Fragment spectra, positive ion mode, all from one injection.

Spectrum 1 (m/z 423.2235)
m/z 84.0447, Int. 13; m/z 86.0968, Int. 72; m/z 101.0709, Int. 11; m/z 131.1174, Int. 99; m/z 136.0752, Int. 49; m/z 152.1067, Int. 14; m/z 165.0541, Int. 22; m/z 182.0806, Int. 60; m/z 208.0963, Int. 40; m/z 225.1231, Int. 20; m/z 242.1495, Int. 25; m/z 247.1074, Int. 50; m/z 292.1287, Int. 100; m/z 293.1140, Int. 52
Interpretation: Tentatively Leu-Gln-Tyr, CC(C)CC(N)C(=O)NC(CCC(N)=O)C(=O)NC(Cc1ccc(O)cc1)C(=O)O or a related isomer (C20H30N4O6, [M+H]+). Class: Polypeptides. Retention time: 151 s.
Fragment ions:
  84.0447: C4H6NO+
  86.0968: C5H12N+
  101.0709: C4H9N2O+
  131.1174: C6H15N2O+
  136.0752: C8H10NO+
  152.1067: C9H14NO+
  165.0541: C9H9O3+
  182.0806: C9H12NO3+
  208.0963: C11H14NO3+
  225.1231: C11H17N2O3+ loss of C9H14N2O3
  242.1495: C11H20N3O3+ loss of C9H11NO3
  247.1074: C13H15N2O3+ loss of C7H16N2O3
  292.1287: C14H18N3O4+ loss of C6H13NO2
  293.1140: C14H17N2O5+ loss of C6H14N2O
Structure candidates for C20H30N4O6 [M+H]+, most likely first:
  Leu-Gln-Tyr, CC(C)CC(N)C(=O)NC(CCC(N)=O)C(=O)NC(Cc1ccc(O)cc1)C(=O)O 41%
  Ile-Gln-Tyr, CCC(C)C(N)C(=O)NC(CCC(N)=O)C(=O)NC(Cc1ccc(O)cc1)C(=O)O 16%
  none of these 43%

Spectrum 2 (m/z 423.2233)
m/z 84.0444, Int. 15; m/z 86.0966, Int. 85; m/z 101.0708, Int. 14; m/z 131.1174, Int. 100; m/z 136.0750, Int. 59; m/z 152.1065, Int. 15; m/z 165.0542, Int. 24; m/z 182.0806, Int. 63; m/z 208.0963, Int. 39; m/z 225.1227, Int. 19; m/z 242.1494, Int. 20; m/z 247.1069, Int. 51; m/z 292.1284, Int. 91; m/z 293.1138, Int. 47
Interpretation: Tentatively Leu-Gln-Tyr, CC(C)CC(N)C(=O)NC(CCC(N)=O)C(=O)NC(Cc1ccc(O)cc1)C(=O)O or a related isomer (C20H30N4O6, [M+H]+). Class: Polypeptides. Retention time: 152 s.
Fragment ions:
  84.0444: C4H6NO+
  86.0966: C5H12N+
  101.0708: C4H9N2O+
  131.1174: C6H15N2O+
  136.0750: C8H10NO+
  152.1065: C9H14NO+
  165.0542: C9H9O3+
  182.0806: C9H12NO3+
  208.0963: C11H14NO3+
  225.1227: C11H17N2O3+ loss of C9H14N2O3
  242.1494: C11H20N3O3+ loss of C9H11NO3
  247.1069: C13H15N2O3+ loss of C7H16N2O3
  292.1284: C14H18N3O4+ loss of C6H13NO2
  293.1138: C14H17N2O5+ loss of C6H14N2O
Structure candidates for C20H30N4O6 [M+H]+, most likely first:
  Leu-Gln-Tyr, CC(C)CC(N)C(=O)NC(CCC(N)=O)C(=O)NC(Cc1ccc(O)cc1)C(=O)O 41%
  Ile-Gln-Tyr, CCC(C)C(N)C(=O)NC(CCC(N)=O)C(=O)NC(Cc1ccc(O)cc1)C(=O)O 16%
  none of these 43%

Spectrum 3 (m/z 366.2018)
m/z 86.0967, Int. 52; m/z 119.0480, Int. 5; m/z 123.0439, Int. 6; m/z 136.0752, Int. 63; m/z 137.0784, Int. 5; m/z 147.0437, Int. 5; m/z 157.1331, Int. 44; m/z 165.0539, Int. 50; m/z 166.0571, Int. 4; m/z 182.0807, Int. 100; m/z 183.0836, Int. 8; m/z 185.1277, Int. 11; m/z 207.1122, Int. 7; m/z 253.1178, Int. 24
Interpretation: Ion C18H28N3O5+, likely [M+H]+ of C18H27N3O5; structure open. Class: Polypeptides. Retention time: 152 s.
Fragment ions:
  86.0967: C5H12N+
  123.0439: C7H7O2+
  136.0752: C8H10NO+
  147.0437: C9H7O2+
  157.1331: C8H17N2O+
  165.0539: C9H9O3+
  182.0807: C9H12NO3+ loss of C9H16N2O2
  185.1277: C9H17N2O2+ loss of C9H11NO3
  207.1122: C11H15N2O2+ loss of C7H13NO3
  253.1178: C12H17N2O4+ loss of C6H11NO
Structure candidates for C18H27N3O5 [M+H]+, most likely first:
  Ile-Ala-Tyr, CCC(C)C(N)C(=O)NC(C)C(=O)NC(Cc1ccc(O)cc1)C(=O)O 7%
  Leu-Ala-Tyr, CC(C)CC(N)C(=O)NC(C)C(=O)NC(Cc1ccc(O)cc1)C(=O)O 6%
  none of these 87%

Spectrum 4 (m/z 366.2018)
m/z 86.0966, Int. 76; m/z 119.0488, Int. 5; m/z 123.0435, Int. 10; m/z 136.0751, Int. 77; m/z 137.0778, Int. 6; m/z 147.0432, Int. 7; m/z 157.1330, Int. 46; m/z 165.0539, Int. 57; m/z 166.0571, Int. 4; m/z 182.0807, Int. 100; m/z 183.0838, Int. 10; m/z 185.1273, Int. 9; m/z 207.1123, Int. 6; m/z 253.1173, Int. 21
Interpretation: Ion C18H28N3O5+, likely [M+H]+ of C18H27N3O5; structure open. Class: Polypeptides. Retention time: 154 s.
Fragment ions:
  86.0966: C5H12N+
  119.0488: C8H7O+
  123.0435: C7H7O2+
  136.0751: C8H10NO+
  147.0432: C9H7O2+
  157.1330: C8H17N2O+
  165.0539: C9H9O3+
  182.0807: C9H12NO3+ loss of C9H16N2O2
  185.1273: C9H17N2O2+ loss of C9H11NO3
  207.1123: C11H15N2O2+ loss of C7H13NO3
  253.1173: C12H17N2O4+ loss of C6H11NO
Structure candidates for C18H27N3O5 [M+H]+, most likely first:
  Ile-Ala-Tyr, CCC(C)C(N)C(=O)NC(C)C(=O)NC(Cc1ccc(O)cc1)C(=O)O 7%
  Leu-Ala-Tyr, CC(C)CC(N)C(=O)NC(C)C(=O)NC(Cc1ccc(O)cc1)C(=O)O 6%
  none of these 87%

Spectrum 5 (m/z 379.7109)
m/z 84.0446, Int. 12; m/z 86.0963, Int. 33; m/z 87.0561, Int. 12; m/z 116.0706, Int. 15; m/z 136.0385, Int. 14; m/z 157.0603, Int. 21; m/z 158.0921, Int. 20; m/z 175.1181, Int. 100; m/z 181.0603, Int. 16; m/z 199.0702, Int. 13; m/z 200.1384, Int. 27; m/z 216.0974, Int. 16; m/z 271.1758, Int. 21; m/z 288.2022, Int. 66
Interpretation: Fragments with one fitting formula: 158.0921 C6H12N3O2+, 157.0603 C6H9N2O3+, 116.0706 C5H10NO2+, 86.0963 C5H12N+, 84.0446 C4H6NO+. Retention time: 154 s.

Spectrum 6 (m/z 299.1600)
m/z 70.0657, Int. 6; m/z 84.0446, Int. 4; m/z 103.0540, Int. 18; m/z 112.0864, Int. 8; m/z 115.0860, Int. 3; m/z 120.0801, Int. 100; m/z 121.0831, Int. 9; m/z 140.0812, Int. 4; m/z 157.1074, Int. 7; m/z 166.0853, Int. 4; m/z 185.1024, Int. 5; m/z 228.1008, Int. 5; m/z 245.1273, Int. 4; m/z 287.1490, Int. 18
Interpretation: Tentative formulas, best first: C14H23N2O5+, score 0.29. Fragments with one fitting formula: 157.1074 C6H13N4O+, 120.0801 C8H10N+, 112.0864 C5H10N3+, 103.0540 C8H7+, 70.0657 C4H8N+. Retention time: 157 s.

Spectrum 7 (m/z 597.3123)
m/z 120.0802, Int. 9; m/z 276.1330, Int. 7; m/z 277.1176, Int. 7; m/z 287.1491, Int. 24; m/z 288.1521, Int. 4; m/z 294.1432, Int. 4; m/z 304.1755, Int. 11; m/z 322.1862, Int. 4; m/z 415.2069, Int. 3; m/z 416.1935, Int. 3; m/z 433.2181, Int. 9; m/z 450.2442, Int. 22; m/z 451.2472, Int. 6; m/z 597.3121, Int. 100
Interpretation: Ion C29H41N8O6+, likely [M+H]+ of C29H40N8O6; structure open. Class: Polypeptides. A better scan would help confirm this. Retention time: 157 s.
Fragment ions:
  120.0802: C8H10N+
  276.1330: C14H18N3O3+
  277.1176: C14H17N2O4+
  322.1862: C15H24N5O3+
  415.2069: C20H27N6O4+ loss of C9H14N2O2
  416.1935: C20H26N5O5+ loss of C9H15N3O
  433.2181: C20H29N6O5+ loss of C9H12N2O
  450.2442: C20H32N7O5+ loss of C9H9NO
  597.3121: C29H41N8O6+ precursor
Structure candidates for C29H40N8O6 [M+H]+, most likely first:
  N=C(N)NCCCC(NC(=O)C(N)Cc1ccccc1)C(=O)NC(CCC(N)=O)C(=O)NC(Cc1ccccc1)C(=O)O (in silico) 19%
  none of these 81%

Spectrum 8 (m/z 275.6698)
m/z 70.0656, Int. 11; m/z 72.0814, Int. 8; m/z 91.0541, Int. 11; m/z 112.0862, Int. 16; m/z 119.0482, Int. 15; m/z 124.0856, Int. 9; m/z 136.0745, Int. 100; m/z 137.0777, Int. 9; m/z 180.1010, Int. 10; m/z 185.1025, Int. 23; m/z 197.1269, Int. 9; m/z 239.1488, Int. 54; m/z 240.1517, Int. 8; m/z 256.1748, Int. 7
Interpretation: Fragments with one fitting formula: 72.0814 C4H10N+, 70.0656 C4H8N+. Retention time: 161 s.

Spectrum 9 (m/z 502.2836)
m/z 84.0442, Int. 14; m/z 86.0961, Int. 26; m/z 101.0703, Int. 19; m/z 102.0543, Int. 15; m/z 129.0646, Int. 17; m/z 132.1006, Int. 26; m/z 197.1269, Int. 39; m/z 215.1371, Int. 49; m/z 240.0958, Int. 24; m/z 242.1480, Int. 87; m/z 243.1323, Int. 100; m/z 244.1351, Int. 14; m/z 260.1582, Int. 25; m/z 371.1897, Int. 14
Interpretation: Fragments with one fitting formula: 102.0543 C4H8NO2+, 101.0703 C4H9N2O+, 86.0961 C5H12N+, 84.0442 C4H6NO+. Retention time: 168 s.

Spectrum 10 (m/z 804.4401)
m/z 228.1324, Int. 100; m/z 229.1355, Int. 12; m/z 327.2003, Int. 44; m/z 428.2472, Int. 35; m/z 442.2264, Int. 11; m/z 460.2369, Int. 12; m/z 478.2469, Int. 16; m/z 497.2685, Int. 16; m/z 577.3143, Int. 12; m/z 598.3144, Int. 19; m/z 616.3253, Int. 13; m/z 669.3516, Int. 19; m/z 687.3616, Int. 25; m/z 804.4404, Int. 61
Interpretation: Ion C34H62N9O13+, likely [M+H]+ of C34H61N9O13; structure open. Retention time: 169 s.
Fragment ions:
  327.2003: C14H31O8+
  669.3516: C26H51N7O13+•
  687.3616: C33H49N7O9+•
  804.4404: C34H62N9O13+ precursor
Structure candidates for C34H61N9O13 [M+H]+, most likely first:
  CC(NC(=O)C(NC(=O)C(CO)NC(=O)C(NC(=O)C(NC(=O)C(CCC(N)=O)NC(=O)C(N)C(C)C)C(C)C)C(C)O)C(C)O)C(=O)NC(C(=O)O)C(C)C (in silico) 13%
  none of these 87%

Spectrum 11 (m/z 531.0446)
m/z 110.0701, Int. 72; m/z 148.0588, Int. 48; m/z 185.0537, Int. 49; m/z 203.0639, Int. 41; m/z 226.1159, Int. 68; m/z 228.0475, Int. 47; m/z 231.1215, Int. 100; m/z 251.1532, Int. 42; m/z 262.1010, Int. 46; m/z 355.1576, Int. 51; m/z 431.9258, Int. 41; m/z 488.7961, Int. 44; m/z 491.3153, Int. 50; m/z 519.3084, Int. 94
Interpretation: No annotation. Retention time: 169 s.

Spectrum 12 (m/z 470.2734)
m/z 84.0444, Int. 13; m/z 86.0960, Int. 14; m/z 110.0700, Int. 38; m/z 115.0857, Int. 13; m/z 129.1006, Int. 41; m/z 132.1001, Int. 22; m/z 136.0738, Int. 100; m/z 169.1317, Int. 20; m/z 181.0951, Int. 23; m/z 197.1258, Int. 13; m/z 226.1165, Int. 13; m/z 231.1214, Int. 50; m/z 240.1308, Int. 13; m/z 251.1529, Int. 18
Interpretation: Fragments with one fitting formula: 115.0857 C5H11N2O+, 86.0960 C5H12N+, 84.0444 C4H6NO+. Retention time: 171 s.

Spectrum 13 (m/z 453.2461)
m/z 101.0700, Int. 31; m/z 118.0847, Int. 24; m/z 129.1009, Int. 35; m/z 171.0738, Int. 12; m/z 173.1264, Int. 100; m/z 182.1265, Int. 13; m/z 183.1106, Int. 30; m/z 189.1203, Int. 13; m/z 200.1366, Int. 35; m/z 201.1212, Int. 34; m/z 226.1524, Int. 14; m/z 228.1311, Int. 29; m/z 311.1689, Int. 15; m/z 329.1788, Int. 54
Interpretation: Fragments with one fitting formula: 101.0700 C4H9N2O+. Retention time: 174 s.

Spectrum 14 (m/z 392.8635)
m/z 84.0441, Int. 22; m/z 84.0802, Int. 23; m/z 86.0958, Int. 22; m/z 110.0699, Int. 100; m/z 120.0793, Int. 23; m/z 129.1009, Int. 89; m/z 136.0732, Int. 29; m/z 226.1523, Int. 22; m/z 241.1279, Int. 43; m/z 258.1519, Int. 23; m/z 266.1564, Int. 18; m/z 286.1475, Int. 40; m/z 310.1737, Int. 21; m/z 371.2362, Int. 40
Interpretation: Fragments with one fitting formula: 86.0958 C5H12N+, 84.0802 C5H10N+, 84.0441 C4H6NO+. Retention time: 175 s.

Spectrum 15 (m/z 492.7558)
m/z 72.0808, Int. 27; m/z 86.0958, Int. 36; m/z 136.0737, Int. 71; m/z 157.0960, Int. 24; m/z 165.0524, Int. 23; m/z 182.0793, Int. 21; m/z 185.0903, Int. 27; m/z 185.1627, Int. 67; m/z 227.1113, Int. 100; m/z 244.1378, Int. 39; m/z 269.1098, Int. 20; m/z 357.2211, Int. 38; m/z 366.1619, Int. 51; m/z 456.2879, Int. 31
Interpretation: Fragments with one fitting formula: 86.0958 C5H12N+, 72.0808 C4H10N+. Retention time: 175 s.

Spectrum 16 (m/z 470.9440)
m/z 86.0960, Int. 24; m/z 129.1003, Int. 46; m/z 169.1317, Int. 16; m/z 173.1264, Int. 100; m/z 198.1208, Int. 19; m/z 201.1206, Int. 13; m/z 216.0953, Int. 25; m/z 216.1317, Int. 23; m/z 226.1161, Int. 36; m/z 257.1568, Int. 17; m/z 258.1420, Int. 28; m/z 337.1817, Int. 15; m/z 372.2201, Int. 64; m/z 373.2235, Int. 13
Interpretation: Fragments with one fitting formula: 86.0960 C5H12N+. Retention time: 176 s.

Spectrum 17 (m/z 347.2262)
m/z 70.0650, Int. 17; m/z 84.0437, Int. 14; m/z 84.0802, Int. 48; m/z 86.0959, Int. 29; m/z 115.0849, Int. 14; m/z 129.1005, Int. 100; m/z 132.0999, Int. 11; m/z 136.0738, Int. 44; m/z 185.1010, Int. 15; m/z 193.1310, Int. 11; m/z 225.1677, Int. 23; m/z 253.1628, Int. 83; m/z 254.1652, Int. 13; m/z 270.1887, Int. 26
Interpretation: Fragments with one fitting formula: 86.0959 C5H12N+, 84.0802 C5H10N+, 84.0437 C4H6NO+, 70.0650 C4H8N+. Retention time: 182 s.

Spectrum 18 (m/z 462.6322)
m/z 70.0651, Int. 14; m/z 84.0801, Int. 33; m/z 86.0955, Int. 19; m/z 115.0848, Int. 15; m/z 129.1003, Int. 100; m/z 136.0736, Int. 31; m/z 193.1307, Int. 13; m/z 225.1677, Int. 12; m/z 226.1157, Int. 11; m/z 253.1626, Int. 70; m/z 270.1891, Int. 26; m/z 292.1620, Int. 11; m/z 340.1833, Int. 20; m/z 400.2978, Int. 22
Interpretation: Fragments with one fitting formula: 84.0801 C5H10N+, 70.0651 C4H8N+. Retention time: 182 s.

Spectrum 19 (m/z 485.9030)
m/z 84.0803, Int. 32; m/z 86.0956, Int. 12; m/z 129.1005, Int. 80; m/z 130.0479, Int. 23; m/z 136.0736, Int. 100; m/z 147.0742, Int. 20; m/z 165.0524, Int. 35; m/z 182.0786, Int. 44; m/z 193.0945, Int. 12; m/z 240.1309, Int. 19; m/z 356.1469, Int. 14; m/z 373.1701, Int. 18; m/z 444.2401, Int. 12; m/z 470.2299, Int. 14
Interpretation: Fragments with one fitting formula: 86.0956 C5H12N+, 84.0803 C5H10N+. Retention time: 183 s.

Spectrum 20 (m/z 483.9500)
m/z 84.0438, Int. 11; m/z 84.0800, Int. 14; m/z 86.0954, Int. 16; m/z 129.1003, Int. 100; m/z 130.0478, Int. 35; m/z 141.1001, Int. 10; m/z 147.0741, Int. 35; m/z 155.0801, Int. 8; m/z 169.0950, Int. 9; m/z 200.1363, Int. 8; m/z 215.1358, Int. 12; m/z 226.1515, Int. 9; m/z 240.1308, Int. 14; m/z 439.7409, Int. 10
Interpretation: Fragments with one fitting formula: 84.0800 C5H10N+, 84.0438 C4H6NO+. Retention time: 185 s.

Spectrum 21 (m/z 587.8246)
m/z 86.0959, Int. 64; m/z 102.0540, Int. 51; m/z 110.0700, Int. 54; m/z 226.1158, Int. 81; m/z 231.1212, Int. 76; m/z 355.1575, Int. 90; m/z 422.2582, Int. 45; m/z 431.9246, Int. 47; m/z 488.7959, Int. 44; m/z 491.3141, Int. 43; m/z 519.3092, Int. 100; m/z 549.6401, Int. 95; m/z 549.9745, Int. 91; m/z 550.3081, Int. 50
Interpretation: Fragments with one fitting formula: 86.0959 C5H12N+. Retention time: 187 s.

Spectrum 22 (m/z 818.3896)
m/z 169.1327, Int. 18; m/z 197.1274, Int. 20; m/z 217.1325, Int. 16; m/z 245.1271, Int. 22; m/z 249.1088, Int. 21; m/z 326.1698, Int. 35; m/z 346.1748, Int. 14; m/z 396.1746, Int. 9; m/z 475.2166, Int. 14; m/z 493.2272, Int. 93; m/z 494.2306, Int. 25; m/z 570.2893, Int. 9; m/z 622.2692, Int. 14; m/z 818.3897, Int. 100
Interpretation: Ion C38H56N7O13+, likely [M+H]+ of C38H55N7O13; structure open. Retention time: 192 s.
Fragment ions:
  169.1327: C9H17N2O+
  197.1274: C10H17N2O2+
  217.1325: C13H17N2O+
  326.1698: C15H24N3O5+
  346.1748: C18H24N3O4+
  818.3897: C38H56N7O13+ precursor
Structure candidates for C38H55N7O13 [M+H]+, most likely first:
  CC(C)C(NC(=O)C1CCCN1)C(=O)NC(CCC(=O)O)C(=O)N1CCCC1C(=O)NC(Cc1ccccc1)C(=O)NC(C(=O)NC(CCC(=O)O)C(=O)O)C(C)O (in silico) 19%
  none of these 81%

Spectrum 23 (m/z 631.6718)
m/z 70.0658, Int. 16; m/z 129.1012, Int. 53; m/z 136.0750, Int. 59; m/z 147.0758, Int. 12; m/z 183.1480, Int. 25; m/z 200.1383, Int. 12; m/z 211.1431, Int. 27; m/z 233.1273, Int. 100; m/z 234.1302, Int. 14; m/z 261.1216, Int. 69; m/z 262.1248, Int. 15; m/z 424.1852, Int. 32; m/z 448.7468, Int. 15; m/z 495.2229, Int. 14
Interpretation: Fragments with one fitting formula: 147.0758 C5H11N2O3+, 70.0658 C4H8N+. Retention time: 192 s.

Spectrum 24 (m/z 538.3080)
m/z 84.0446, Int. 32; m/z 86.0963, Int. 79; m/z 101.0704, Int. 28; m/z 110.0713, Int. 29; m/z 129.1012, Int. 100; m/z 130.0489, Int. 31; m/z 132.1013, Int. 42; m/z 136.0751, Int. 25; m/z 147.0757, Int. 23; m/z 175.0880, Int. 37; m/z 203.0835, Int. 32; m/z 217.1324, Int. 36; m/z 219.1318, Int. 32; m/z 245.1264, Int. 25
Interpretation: Fragments with one fitting formula: 147.0757 C5H11N2O3+, 101.0704 C4H9N2O+, 86.0963 C5H12N+, 84.0446 C4H6NO+. Retention time: 192 s.

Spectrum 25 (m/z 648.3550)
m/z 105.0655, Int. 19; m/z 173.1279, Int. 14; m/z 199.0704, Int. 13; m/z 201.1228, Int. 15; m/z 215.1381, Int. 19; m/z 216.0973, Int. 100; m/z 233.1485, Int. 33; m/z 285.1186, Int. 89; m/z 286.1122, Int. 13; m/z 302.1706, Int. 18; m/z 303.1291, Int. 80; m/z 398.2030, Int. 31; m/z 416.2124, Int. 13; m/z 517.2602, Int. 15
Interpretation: Ion C27H50N7O11+, likely [M+H]+ of C27H49N7O11; structure open. Retention time: 193 s.
Fragment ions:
  105.0655: C3H9N2O2+
  173.1279: C8H17N2O2+
  199.0704: C8H11N2O4+
  201.1228: C9H17N2O3+
  215.1381: C10H19N2O3+
  216.0973: C8H14N3O4+
  233.1485: C10H21N2O4+
  286.1122: C9H20NO9+
  517.2602: C21H37N6O9+ loss of C6H13NO2

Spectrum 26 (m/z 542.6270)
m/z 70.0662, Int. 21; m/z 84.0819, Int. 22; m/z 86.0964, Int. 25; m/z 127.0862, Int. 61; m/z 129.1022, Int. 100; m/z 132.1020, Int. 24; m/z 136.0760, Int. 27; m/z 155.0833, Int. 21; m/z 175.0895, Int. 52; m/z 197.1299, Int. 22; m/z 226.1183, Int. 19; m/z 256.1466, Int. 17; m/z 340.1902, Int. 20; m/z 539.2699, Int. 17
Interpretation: Fragments with one fitting formula: 136.0760 C8H10NO+, 132.1020 C6H14NO2+, 129.1022 C6H13N2O+, 86.0964 C5H12N+. Retention time: 196 s.

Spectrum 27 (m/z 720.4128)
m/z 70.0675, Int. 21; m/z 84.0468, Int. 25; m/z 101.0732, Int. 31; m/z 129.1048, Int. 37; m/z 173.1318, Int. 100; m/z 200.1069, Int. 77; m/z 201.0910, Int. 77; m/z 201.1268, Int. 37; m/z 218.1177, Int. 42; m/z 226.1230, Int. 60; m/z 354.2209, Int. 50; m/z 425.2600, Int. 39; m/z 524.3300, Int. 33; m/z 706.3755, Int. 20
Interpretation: Tentative formulas, best first: C42H58NO9+, score 0.09. Fragments with one fitting formula: 173.1318 C13H17+. Retention time: 204 s.

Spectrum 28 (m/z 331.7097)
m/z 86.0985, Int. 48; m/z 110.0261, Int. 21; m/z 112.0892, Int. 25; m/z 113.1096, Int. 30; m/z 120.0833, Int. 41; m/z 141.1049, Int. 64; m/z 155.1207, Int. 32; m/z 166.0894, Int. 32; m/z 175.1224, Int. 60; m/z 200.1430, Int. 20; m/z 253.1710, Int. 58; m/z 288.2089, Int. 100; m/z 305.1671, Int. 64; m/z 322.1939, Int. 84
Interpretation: No confident match or formula. Retention time: 206 s.

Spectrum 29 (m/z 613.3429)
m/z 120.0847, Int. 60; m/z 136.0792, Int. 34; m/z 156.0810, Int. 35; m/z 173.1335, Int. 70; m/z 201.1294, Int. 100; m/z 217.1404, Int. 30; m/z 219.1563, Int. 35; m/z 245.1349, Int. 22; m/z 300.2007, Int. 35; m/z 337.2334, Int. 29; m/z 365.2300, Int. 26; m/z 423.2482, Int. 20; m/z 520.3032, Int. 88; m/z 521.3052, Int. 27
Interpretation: Fragments with one fitting formula: 156.0810 C11H10N+. Retention time: 228 s.

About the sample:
Species: Mus musculus
Mass spectrometer: impact
Preparation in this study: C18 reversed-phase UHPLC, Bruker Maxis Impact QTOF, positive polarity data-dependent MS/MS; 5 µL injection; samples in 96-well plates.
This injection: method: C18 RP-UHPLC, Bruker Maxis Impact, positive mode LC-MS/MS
Tags: GNPS, Metabolomics, mus musculus
